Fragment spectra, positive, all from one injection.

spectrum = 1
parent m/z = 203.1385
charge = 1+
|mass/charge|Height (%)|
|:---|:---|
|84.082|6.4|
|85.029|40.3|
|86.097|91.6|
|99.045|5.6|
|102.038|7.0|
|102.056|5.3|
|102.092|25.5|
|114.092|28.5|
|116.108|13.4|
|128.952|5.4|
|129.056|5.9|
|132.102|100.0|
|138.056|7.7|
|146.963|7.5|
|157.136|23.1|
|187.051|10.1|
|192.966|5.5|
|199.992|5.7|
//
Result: Fragments: 157.136 C8H17N2O+, 132.102 C6H14NO2+, 114.092 C6H12NO+, 102.092 C5H12NO+, 86.097 C5H12N+, 85.029 C4H5O2+. Tentatively Ala-Leu, CC(C)CC(NC(=O)C(C)N)C(=O)O or a related isomer (C9H18N2O3, [M+H]+). Confidence 0.59. Observed at 36 s.
Structure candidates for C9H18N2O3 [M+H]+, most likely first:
- Ala-Leu, CC(C)CC(NC(=O)C(C)N)C(=O)O 0.59
- Ala-Ile, CCC(C)C(NC(=O)C(C)N)C(=O)O 0.05
- other 0.36

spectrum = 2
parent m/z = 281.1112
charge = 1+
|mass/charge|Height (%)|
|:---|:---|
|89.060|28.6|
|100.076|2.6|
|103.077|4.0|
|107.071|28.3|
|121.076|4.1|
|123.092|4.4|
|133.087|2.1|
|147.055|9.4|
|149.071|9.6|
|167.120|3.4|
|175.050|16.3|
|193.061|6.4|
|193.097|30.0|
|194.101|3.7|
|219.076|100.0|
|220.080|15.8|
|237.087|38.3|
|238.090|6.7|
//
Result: Ion formula probably C13H17N2O5+. A better scan would help confirm this. Confidence 0.63. Observed at 196 s.
Structure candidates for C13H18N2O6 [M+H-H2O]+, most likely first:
- Cc1ccc(NC(=O)OCCO)cc1NC(=O)OCCO 0.18
- other 0.82

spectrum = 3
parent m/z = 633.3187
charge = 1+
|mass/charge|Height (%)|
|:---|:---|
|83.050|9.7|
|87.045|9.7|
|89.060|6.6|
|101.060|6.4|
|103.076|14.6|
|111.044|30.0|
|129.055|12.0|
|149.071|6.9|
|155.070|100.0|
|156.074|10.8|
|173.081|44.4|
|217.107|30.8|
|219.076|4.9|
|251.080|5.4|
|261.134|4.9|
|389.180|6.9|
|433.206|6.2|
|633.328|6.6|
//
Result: Peaks explained: 217.107 C10H17O5+, 129.055 C6H9O3+, 111.044 C6H7O2+, 103.076 C5H11O2+, 87.045 C4H7O2+, 83.050 C5H7O+. Ion formula probably C30H49O14+. Confidence 0.69. Observed at 339 s.

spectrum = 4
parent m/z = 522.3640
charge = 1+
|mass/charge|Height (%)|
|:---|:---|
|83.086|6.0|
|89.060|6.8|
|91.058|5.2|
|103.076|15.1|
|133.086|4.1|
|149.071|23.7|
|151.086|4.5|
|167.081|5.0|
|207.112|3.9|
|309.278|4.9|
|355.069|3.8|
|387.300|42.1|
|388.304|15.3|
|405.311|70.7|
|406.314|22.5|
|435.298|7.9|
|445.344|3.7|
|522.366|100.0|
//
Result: Small ions: 89.060 C4H9O2+, 83.086 C6H11+. Formula candidates: C26H52NO9+ (score 0.35, explains 93%). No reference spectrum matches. Observed at 494 s.

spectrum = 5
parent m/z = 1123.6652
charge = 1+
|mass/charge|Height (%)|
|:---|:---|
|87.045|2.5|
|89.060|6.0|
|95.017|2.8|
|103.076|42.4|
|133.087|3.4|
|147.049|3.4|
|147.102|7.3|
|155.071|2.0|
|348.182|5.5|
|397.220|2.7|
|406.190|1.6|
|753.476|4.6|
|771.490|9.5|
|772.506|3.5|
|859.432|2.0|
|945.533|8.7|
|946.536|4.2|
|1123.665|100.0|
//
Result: Small ions: 89.060 C4H9O2+, 87.045 C4H7O2+. Formula: undetermined. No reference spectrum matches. Observed at 526 s.

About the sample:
Species: Homo sapiens
Instrument: Q Exactive
Study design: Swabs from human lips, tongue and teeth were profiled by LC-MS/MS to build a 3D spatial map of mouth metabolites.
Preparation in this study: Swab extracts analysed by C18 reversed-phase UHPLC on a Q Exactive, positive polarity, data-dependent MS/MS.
Material: mouth swab
Method: C18 RP-UHPLC, Q Exactive, positive mode
Project: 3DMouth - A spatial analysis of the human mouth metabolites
